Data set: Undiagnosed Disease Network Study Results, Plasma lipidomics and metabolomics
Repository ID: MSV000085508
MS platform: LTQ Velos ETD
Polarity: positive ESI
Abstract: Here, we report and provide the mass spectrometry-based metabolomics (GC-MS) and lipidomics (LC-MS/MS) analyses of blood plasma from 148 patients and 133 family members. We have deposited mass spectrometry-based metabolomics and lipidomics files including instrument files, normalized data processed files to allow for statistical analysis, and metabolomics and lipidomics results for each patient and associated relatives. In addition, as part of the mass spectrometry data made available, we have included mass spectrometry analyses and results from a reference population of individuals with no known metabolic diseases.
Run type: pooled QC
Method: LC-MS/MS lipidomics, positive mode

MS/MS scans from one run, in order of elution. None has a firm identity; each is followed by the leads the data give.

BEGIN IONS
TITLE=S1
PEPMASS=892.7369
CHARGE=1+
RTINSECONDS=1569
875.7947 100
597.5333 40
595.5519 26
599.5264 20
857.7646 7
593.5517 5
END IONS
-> Tentative composition C57H98NO6+. Some main peaks are unassigned, so the spectrum may be mixed.

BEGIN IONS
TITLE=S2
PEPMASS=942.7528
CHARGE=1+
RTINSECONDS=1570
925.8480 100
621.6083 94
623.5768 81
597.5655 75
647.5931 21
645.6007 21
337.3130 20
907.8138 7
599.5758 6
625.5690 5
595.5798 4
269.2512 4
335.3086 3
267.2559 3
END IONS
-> Tentative composition C61H100NO6+. A better scan would help confirm this.

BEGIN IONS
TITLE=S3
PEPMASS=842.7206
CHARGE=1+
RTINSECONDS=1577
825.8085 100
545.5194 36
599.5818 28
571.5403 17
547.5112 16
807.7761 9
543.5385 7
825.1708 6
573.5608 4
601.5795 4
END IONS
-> The ion is C53H96NO6+. A better scan would help confirm this. Some main peaks are unassigned, so the spectrum may be mixed.

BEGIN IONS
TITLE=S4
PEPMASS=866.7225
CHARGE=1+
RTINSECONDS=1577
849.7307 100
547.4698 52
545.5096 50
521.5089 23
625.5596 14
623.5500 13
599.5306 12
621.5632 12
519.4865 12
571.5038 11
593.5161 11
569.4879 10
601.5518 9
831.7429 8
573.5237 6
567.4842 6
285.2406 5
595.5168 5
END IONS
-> The ion is C55H96NO6+.

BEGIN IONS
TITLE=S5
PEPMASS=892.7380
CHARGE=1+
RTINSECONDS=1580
875.8140 100
573.5594 69 C39H73O2+
571.5639 35 C36H75O4+
621.5533 23
547.5339 23
597.5568 18 C41H73O2+
595.5424 14 C41H71O2+
619.6168 14 C45H79+
593.5378 12
599.5794 8
317.2659 7
857.8354 7
311.2943 6 C20H39O2+
575.5900 4
577.5710 4 C42H73+
623.5618 4
545.5592 4
285.2289 4
END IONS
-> The ion is C57H98NO6+. Likely class: Glycerolipids. A better scan would help confirm this. Estimated probability 0.98.

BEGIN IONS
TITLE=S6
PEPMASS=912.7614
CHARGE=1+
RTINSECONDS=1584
601.5181 100 C39H69O4+
95.0852 9 C7H11+
263.2368 7 C18H31O+
265.2525 6 C18H33O+
109.1007 6 C8H13+
123.1166 5 C9H15+
121.1010 5 C9H13+
135.1165 5 C10H15+
184.0728 4
149.1321 3
133.1008 3
107.0852 3
END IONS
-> Tentative composition C57H102NO7+.

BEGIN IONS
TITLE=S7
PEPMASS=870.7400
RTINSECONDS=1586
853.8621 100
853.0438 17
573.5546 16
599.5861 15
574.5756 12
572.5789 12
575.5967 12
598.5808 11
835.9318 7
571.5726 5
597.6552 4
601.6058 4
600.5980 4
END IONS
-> Tentative composition C55H98NO6+. What was isolated is the M+2 isotope of that ion.

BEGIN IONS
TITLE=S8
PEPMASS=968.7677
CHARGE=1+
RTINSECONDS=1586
623.5659 100 C42H73NO2+•
951.8463 64
647.5847 61 C41H77NO4+•
649.6133 51 C42H81O4+
339.3246 11 C22H43O2+
337.3048 9
671.5756 9 C47H75O2+
621.5924 7
669.5607 7 C47H73O2+
625.5558 5 C42H73O3+
933.9600 4
311.2701 4
293.2318 3
END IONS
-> Tentative composition C63H102NO6+. Likely class: Glycerolipids. Estimated probability 0.89.
